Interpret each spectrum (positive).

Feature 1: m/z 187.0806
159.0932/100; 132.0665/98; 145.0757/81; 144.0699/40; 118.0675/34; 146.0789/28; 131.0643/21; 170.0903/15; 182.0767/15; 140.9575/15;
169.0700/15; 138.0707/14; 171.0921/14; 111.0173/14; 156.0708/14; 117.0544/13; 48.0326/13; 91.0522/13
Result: Neutral losses: H2O to 169.0700. Small ions: 111.0173 C4H3N2O2+. Retention time: 5.2 min.

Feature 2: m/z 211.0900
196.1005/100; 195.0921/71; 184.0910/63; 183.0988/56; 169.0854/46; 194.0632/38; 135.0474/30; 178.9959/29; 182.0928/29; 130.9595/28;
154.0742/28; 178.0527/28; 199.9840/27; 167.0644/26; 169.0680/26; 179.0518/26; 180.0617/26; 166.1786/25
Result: Neutral losses: NH3 to 194.0632. Retention time: 5.4 min.

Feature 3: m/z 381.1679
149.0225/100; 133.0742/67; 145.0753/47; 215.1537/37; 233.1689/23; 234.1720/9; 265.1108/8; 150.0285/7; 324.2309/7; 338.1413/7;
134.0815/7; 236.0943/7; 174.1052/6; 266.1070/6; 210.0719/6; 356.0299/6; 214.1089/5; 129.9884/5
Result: Formula candidates: C15H29N2O7S+ (score 0.08, explains 90%). Retention time: 5.6 min.

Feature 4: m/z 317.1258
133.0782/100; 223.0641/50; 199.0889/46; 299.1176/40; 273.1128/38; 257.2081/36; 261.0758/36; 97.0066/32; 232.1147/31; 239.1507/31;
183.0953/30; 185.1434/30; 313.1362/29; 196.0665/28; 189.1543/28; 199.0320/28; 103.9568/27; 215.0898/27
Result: Formula candidates: C12H21N4O4S+ (score 0.13, explains 77%). Neutral losses: H2O to 299.1176. Retention time: 6.0 min.

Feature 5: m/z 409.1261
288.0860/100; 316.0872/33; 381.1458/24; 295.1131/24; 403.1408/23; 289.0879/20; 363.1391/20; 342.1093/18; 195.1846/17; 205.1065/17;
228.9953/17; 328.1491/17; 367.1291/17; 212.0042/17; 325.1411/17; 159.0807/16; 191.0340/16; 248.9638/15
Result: Formula candidates: C15H25N2O9S+ (score 0.10, explains 81%). Retention time: 6.0 min.

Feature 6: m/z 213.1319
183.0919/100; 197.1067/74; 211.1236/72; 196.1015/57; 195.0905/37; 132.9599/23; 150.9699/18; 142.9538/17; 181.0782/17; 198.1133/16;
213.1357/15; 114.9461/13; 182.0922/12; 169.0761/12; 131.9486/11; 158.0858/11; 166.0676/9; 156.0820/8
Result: Neutral losses: CH5N to 182.0922. Retention time: 6.7 min.

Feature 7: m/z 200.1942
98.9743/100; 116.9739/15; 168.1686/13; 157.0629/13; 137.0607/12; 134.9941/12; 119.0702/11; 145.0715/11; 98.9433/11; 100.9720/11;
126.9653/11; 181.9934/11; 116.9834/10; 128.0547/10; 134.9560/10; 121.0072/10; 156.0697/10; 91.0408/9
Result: Neutral losses: CH4O to 168.1686. Retention time: 6.9 min.

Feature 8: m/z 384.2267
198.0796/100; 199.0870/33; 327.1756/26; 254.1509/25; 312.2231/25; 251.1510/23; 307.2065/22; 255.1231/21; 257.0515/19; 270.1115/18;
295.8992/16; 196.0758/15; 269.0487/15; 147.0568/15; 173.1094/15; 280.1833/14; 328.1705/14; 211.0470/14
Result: Formula candidates: C22H30N3O3+ (score 0.21, explains 70%). Retention time: 6.9 min.

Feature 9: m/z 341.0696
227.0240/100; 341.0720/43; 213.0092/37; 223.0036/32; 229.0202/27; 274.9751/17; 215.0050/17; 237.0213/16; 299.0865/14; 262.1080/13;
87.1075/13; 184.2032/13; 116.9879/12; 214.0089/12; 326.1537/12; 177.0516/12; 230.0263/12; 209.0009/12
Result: Formula candidates: C16H13N4O3S+ (score 0.09, explains 66%). Retention time: 8.2 min.

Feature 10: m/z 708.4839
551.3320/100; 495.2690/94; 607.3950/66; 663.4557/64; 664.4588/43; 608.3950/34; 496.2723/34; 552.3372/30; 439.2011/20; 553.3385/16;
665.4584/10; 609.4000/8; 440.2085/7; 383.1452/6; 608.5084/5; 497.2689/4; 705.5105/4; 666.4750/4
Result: Formula candidates: C43H66NO7+ (score 0.08, explains 92%). Retention time: 10.4 min.

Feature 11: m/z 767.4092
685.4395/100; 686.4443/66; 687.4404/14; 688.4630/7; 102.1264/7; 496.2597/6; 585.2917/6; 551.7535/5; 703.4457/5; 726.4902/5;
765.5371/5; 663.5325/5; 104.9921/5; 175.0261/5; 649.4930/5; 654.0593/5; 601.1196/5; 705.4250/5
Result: Neutral losses: HPO3 to 687.4404. Small ions: 102.1264 C6H16N+. Retention time: 10.4 min.

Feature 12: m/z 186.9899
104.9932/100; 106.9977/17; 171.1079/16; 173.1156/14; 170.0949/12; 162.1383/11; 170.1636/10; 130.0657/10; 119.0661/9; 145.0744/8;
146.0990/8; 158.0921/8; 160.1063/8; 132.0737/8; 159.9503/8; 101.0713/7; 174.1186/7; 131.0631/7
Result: Unassigned. Retention time: 10.6 min.

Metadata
Mass spectrometer: impact
Study design: Marine sea surface water and sea spray aerosol samples were collected over a period of weeks in a mesocosm-type study (CAICE). Surface water was extracted on C18 or carbon (CARB) solid-phase filters and compared with aerosol samples by LC-MS.
Material: sea spray aerosol
Method: injection 10 uL
Extract: aerosol headspace collection
Data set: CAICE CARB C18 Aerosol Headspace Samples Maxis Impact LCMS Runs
